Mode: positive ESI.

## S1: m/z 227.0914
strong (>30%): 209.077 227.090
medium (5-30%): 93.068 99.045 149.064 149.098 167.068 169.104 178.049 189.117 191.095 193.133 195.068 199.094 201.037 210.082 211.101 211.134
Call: Best ion formula, uncertain: C11H15O5+. This scan alone may not settle the call. Elutes at 137 s.

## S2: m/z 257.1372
strong (>30%): 133.066 [C9H9O+] 137.057 165.090 [C10H13O2+ (loss of C3H8O3)] 183.103 [C10H15O3+ (loss of C3H6O2)] 257.137 [C13H21O5+ (precursor)]
medium (5-30%): 95.065 105.070 [C8H9+] 138.064 145.116 163.078 175.084 177.091 [C11H13O2+ (loss of C2H8O3)] 181.086 [C10H13O3+ (loss of C3H8O2)] 184.106 221.129 238.226 239.066 239.113
Call: Best ion formula, uncertain: C13H21O5+. Elutes at 138 s.

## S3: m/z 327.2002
strong (>30%): 133.087 [C6H13O3+] 327.200 [C14H31O8+ (precursor)]
medium (5-30%): 87.045 [C4H7O2+] 89.059 [C4H9O2+] 177.114 [C8H17O4+] 239.156
weak (<5%): 107.070 [C4H11O3+] 133.057 171.055 178.028 193.120 221.120 236.934 273.147 283.173 [C12H27O7+ (loss of C2H4O)] 309.190 [C14H29O7+ (loss of H2O)] 325.171 325.208
Call: [M+H]+ of C14H30O8; best candidate, uncertain: heptaethylene glycol, OCCOCCOCCOCCOCCOCCOCCO. Elutes at 138 s.
Chance of each structure for C14H30O8 [M+H]+: heptaethylene glycol, OCCOCCOCCOCCOCCOCCOCCO (0.61); other (0.39)

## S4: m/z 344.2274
strong (>30%): 163.076 [C10H11O2+] 327.198 [C14H31O8+ (loss of NH3)]
medium (5-30%): 105.036 133.084 164.078 185.077 327.109 328.208 344.232 [C14H34NO8+ (precursor)]
weak (<5%): 89.062 133.057 169.034 177.120 193.063 211.080 224.068 283.179 299.094
Call: Likely heptaethylene glycol, OCCOCCOCCOCCOCCOCCOCCO (C14H30O8, [M+NH4]+). Class: Organooxygen compounds. This scan alone may not settle the call. Elutes at 138 s.
Chance of each structure for C14H30O8 [M+NH4]+: heptaethylene glycol, OCCOCCOCCOCCOCCOCCOCCO (0.86); other (0.14)

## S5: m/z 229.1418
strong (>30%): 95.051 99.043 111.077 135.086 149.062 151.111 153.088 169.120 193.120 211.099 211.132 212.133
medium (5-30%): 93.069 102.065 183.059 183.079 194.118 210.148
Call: Best ion formula, uncertain: C12H21O4+. Much of the strong signal is not assigned to this ion. Elutes at 139 s.

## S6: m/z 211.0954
strong (>30%): 149.061 [C9H9O2+ (loss of C2H6O2)] 211.092
medium (5-30%): 99.043 [C5H7O2+] 105.032 [C7H5O+] 109.062 149.013 149.037 150.065 151.105 167.103
weak (<5%): 85.105 106.064 135.082 [C9H11O+ (loss of C2H4O3)] 155.105 170.110 175.107 193.087 [C11H13O3+ (loss of H2O)] 193.118
Call: Best ion formula, uncertain: C11H15O4+. Elutes at 139 s.
Chance of each structure for C11H14O4 [M+H]+: 2-(2-Hydroxyethoxy)ethyl benzoate, O=C(OCCOCCO)c1ccccc1 (0.32); other (0.68)

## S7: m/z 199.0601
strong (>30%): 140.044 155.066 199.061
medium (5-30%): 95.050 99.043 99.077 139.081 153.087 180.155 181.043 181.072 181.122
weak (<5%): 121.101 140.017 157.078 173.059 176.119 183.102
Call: Likely formula C9H10O5 ([M+H]+, ion C9H11O5+). Elutes at 140 s.

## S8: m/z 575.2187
strong (>30%): 337.103 [C18H18NaO5+] 365.134 [C20H22NaO5+]
medium (5-30%): 163.083 195.062 [C8H12NaO4+] 211.079 233.081 [C13H13O4+] 251.132 261.107 [C13H18NaO4+] 262.135 289.073 [C15H13O6+] 303.131 338.104 365.062 366.137 367.127 [C23H20NaO3+] 386.114 423.044 541.193
Call: Best ion formula, uncertain: C31H36NaO9+. This scan alone may not settle the call. Elutes at 142 s.

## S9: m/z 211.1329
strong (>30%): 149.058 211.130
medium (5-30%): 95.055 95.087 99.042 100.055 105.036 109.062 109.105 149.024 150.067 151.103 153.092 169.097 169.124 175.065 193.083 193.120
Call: Mass differences fit C2H2O to 169.124. By mass alone: 169.124 C10H17O2+, 95.087 C7H11+. Elutes at 142 s.

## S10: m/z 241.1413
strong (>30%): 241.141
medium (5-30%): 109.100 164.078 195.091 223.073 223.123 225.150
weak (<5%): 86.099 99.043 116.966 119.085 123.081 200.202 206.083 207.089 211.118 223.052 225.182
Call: Mass differences fit C5H8O4 to 109.100. Elutes at 142 s.

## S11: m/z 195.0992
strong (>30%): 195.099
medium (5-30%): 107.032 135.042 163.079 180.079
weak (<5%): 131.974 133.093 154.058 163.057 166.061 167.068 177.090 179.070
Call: Mass differences fit H2O to 177.090, C2H4 to 167.068. Elutes at 143 s.

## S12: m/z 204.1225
strong (>30%): 187.095 [C9H15O4+ (loss of NH3)]
medium (5-30%): 96.092 123.070 141.091 [C8H13O2+ (loss of CH5NO2)] 152.073 159.085 169.084 187.034 188.098
weak (<5%): 105.066 113.853 151.068 151.117 157.185 169.042 179.879 185.057 187.003
Call: Likely formula C9H14O4 ([M+NH4]+, ion C9H18NO4+). This scan alone may not settle the call. Elutes at 145 s.

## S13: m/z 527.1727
strong (>30%): 527.172 [C22H32NaO13+ (precursor)]
medium (5-30%): 183.063 [C7H12NaO4+] 233.083 [C13H13O4+] 267.121 329.092 337.099 [C9H21O13+] 338.106
weak (<5%): 185.046 [C8H9O5+] 220.069 221.080 281.139 283.142 [C11H23O8+] 339.085 [C19H15O6+] 339.114 341.157 365.138 465.158 467.137
Call: Best ion formula, uncertain: C22H32NaO13+. Another ion of the same compound would help confirm this. Elutes at 145 s.

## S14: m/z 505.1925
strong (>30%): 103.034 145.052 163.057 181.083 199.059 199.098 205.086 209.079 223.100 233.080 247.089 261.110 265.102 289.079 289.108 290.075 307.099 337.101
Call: Best ion formula, uncertain: C22H33O13+. This scan alone may not settle the call. Elutes at 146 s.

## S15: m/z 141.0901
strong (>30%): 123.080 [C8H11O+ (loss of H2O)] 141.092 [C8H13O2+ (precursor)]
medium (5-30%): 81.073 94.072 95.087 [C7H11+ (loss of CH2O2)] 96.090 99.942 105.069 [C8H9+ (loss of 2 H2O)] 124.064 126.940
Call: Likely formula C8H12O2 ([M+H]+, ion C8H13O2+). Elutes at 146 s.

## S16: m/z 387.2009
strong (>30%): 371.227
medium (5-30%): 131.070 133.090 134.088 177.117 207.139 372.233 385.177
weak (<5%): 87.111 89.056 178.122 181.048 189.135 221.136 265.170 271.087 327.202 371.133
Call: Best ion formula, uncertain: C19H31O8+. This scan alone may not settle the call. Much of the strong signal is not assigned to this ion. Elutes at 147 s.

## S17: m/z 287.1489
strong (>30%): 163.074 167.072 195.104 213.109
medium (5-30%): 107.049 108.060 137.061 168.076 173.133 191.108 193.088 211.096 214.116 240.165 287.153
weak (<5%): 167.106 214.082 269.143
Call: Ion formula C14H23O6+; adduct and structure open. Elutes at 148 s.

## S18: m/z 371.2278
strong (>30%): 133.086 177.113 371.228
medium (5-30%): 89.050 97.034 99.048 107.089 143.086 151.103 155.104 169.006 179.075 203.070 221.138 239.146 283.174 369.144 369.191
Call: Ion formula C16H35O9+; adduct and structure open. This scan alone may not settle the call. Elutes at 148 s.

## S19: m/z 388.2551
strong (>30%): 371.227 [C16H35O9+ (loss of NH3)]
medium (5-30%): 172.075 [C11H10NO+] 175.100 177.110 [C8H17O4+ from *CCOCCOCCOCCO] 179.035 180.074 192.078 197.114 207.080 207.141 214.078 225.155 227.150 233.078 309.122 372.213 386.134 388.259
Call: Likely Octaethylene glycol, OCCOCCOCCOCCOCCOCCOCCOCCO (C16H34O9, [M+NH4]+). This scan alone may not settle the call. Elutes at 148 s.
Chance of each structure for C16H34O9 [M+NH4]+: Octaethylene glycol, OCCOCCOCCOCCOCCOCCOCCOCCO (0.79); other (0.21)

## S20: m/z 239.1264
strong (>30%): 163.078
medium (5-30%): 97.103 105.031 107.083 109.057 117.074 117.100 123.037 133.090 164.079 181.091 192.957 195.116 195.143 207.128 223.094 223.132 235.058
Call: Ion formula C13H19O4+; adduct and structure open. This scan alone may not settle the call. Much of the strong signal is not assigned to this ion. Elutes at 149 s.

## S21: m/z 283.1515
strong (>30%): 283.151 [C15H23O5+ (precursor)]
medium (5-30%): 265.141 [C15H21O4+ (loss of H2O)]
weak (<5%): 163.143 166.099 169.088 186.168 199.053 221.119 [C13H17O3+ (loss of C2H6O2)] 245.145 247.095 249.155 265.254 266.104 266.132 267.154 281.093 281.125 281.158
Call: Best ion formula, uncertain: C15H23O5+. This scan alone may not settle the call. Elutes at 149 s.

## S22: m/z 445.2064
strong (>30%): 265.145 [C15H21O4+]
medium (5-30%): 233.078 247.130 266.149 285.137
weak (<5%): 111.039 123.081 [C8H11O+] 147.076 149.068 175.068 199.105 203.055 211.111 [C15H15O+] 217.121 [C14H17O2+] 234.083 248.139 267.140 [C18H19O2+] 283.157 [C15H23O5+]
Call: Likely formula C21H32O10 ([M+H]+, ion C21H33O10+). Elutes at 151 s.
Chance of each structure for C21H32O10 [M+H]+: dihydrophaseic acid 4-O-glucoside, CC(C=CC1(O)C2(C)COC1(C)CC(OC1OC(CO)C(O)C(O)C1O)C2)=CC(=O)O (0.21); other (0.79)

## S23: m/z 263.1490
strong (>30%): 163.110 [C11H15O+] 181.120 [C11H17O2+ (loss of CH6O4)] 227.127 [C12H19O4+ (loss of 2 H2O)] 245.146
medium (5-30%): 95.050 [C6H7O+] 107.088 119.087 [C9H11+] 121.100 [C9H13+] 167.105 [C10H15O2+ (loss of C2H8O4)] 173.088 182.130 191.108 [C12H15O2+ (loss of H8O4)] 209.076 209.118 [C12H17O3+ (loss of 3 H2O)] 209.151 228.131 245.118 261.102
Call: Likely formula C12H22O6 ([M+H]+, ion C12H23O6+). Elutes at 152 s.
Chance of each structure for C12H22O6 [M+H]+: 6,7-dihydroxydodecanedioic acid, O=C(O)CCCCC(O)C(O)CCCCC(=O)O (0.08); O=C(O)CCCCCCC(O)CC(O)CC(=O)O (in silico) (0.05); 2-oxo-5,8,12-trihydroxy-dodecanoic acid, O=C(O)C(=O)CCC(O)CCC(O)CCCCO (0.04); other (0.83)

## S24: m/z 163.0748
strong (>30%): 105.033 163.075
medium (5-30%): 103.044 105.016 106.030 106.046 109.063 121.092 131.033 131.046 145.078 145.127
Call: Best ion formula, uncertain: C10H11O2+. Elutes at 153 s.

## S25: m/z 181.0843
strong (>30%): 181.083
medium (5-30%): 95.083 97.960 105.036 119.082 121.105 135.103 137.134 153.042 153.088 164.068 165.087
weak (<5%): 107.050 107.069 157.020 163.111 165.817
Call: Mass differences fit C3H2O3 to 95.083. Elutes at 154 s.

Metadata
Organism or sample type: Homo sapiens
Acquired on: maXis
Preparation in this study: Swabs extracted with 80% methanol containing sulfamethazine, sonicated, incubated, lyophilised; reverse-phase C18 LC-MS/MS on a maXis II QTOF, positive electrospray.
Sample metadata: material: skin swab; extract: 80% methanol; treatment: decomposition of donor body outdoors; method: reverse phase C18, positive ESI, maXis II; clinical group: deceased
Title: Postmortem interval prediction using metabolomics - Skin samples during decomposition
